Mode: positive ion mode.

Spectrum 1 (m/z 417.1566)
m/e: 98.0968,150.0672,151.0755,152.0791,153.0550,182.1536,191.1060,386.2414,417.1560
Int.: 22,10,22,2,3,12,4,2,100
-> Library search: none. No formula scored well. Small ions: 153.0550 C8H9O3+, 98.0968 C6H12N+. Elutes at 640 s.

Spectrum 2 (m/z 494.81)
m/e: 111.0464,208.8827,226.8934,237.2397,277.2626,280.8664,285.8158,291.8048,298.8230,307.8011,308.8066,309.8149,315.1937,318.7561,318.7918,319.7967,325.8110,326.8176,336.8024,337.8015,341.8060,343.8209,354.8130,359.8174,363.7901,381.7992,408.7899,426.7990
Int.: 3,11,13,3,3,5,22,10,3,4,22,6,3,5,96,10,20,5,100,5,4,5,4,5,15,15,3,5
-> Reads as inorganic or metal-containing ion. Elutes at 641 s.

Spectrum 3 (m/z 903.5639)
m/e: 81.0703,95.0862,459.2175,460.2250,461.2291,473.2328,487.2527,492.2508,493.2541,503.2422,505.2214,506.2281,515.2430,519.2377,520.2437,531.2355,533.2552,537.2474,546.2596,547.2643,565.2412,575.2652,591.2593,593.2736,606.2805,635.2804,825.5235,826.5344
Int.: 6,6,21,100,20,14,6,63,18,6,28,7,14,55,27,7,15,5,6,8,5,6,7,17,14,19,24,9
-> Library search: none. No formula scored well. Small ions: 95.0862 C7H11+, 81.0703 C6H9+. Elutes at 641 s.

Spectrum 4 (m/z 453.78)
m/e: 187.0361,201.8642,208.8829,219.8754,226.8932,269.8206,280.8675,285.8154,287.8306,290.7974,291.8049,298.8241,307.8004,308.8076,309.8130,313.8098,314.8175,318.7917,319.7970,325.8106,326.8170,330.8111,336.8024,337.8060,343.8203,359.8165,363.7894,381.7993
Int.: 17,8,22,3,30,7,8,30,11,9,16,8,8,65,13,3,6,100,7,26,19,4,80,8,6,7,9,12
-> Reads as inorganic or metal-containing ion. Elutes at 642 s.

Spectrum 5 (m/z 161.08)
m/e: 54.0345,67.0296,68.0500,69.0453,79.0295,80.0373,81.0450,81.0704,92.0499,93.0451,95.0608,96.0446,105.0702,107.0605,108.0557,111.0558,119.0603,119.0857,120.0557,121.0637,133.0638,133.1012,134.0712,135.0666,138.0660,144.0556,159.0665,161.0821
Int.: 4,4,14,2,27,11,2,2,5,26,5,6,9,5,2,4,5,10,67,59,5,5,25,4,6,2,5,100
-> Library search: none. No formula scored well. Small ions: 107.0605 C6H7N2+, 96.0446 C5H6NO+, 95.0608 C5H7N2+, 93.0451 C5H5N2+, 92.0499 C6H6N+, 79.0295 C4H3N2+, 68.0500 C4H6N+, 67.0296 C3H3N2+, 54.0345 C3H4N+. Elutes at 642 s.

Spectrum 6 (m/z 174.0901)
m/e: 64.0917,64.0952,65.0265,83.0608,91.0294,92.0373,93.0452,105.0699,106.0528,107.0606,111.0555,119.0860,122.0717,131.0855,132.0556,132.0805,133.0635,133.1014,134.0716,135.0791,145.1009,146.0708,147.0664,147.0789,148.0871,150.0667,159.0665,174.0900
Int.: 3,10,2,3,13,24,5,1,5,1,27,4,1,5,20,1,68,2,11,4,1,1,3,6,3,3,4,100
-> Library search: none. No formula scored well. Small ions: 134.0716 C7H8N3+, 132.0556 C7H6N3+, 131.0855 C10H11+, 119.0860 C9H11+. Elutes at 642 s.

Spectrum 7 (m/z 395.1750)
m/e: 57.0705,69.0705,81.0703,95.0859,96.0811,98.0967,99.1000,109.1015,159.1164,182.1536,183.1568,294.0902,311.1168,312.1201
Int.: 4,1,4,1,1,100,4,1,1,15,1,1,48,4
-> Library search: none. No formula scored well. Small ions: 98.0967 C6H12N+. Elutes at 643 s.

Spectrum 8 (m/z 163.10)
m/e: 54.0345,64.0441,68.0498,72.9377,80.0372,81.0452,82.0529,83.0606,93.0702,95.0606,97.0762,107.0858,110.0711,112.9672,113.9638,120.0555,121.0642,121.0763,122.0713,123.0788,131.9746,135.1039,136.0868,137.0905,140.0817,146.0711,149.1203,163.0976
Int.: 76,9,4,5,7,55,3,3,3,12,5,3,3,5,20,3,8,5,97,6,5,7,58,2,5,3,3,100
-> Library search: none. No formula scored well. Small ions: 121.0763 C7H9N2+, 95.0606 C5H7N2+, 81.0452 C4H5N2+, 54.0345 C3H4N+. Elutes at 643 s.

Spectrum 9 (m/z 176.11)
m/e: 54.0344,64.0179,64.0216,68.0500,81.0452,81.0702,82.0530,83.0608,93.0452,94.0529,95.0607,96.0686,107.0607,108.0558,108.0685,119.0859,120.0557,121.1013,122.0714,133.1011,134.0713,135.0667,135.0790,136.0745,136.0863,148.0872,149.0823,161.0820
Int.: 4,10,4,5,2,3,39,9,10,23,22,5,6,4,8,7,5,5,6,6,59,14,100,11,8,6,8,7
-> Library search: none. No formula scored well. Elutes at 644 s.

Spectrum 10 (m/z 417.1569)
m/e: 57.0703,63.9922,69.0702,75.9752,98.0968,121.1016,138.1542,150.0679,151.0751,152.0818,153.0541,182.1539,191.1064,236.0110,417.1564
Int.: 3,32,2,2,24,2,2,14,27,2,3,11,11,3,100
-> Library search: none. No formula scored well. Small ions: 152.0818 C7H10N3O+, 98.0968 C6H12N+, 69.0702 C5H9+, 57.0703 C4H9+. Elutes at 644 s.

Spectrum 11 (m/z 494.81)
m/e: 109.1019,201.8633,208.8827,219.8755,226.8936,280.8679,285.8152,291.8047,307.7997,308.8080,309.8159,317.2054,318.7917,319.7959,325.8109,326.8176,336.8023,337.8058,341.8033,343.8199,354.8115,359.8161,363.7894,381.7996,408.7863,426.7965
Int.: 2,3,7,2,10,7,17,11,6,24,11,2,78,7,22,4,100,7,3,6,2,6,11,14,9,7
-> Reads as inorganic or metal-containing ion. Elutes at 644 s.

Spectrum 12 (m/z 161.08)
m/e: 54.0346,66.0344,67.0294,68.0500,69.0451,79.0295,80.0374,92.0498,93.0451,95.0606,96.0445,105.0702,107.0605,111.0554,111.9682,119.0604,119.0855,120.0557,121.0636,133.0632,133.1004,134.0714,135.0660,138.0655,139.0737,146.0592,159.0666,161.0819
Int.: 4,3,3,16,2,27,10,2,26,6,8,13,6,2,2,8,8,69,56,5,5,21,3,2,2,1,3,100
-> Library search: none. No formula scored well. Small ions: 107.0605 C6H7N2+, 96.0445 C5H6NO+, 95.0606 C5H7N2+, 93.0451 C5H5N2+, 79.0295 C4H3N2+, 68.0500 C4H6N+, 54.0346 C3H4N+. Elutes at 646 s.

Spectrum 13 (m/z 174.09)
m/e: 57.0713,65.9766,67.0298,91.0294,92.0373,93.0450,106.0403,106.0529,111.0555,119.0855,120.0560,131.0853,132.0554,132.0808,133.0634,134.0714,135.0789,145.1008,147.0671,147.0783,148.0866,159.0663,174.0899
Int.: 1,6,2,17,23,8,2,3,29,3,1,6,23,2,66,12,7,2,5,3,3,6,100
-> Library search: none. No formula scored well. Small ions: 134.0714 C7H8N3+, 132.0554 C7H6N3+, 131.0853 C10H11+. Elutes at 646 s.

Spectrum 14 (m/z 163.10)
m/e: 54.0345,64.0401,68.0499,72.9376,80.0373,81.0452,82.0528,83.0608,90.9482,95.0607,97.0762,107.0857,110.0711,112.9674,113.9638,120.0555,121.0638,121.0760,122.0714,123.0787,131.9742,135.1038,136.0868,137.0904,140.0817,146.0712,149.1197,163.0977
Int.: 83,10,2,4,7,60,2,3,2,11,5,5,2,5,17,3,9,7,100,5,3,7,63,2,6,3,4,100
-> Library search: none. No formula scored well. Small ions: 95.0607 C5H7N2+, 81.0452 C4H5N2+, 54.0345 C3H4N+. Elutes at 647 s.

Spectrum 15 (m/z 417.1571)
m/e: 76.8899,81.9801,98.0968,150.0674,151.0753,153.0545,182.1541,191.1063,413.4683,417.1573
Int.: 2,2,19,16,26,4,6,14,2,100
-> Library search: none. No formula scored well. Small ions: 98.0968 C6H12N+. Elutes at 648 s.

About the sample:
Species: Euphorbiaceae
Acquired on: Q-Exactive Plus
Preparation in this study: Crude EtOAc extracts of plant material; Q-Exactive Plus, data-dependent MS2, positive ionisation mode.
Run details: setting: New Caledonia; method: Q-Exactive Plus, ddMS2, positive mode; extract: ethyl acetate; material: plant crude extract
Title: New Caledonian Euphorbiaceae part1
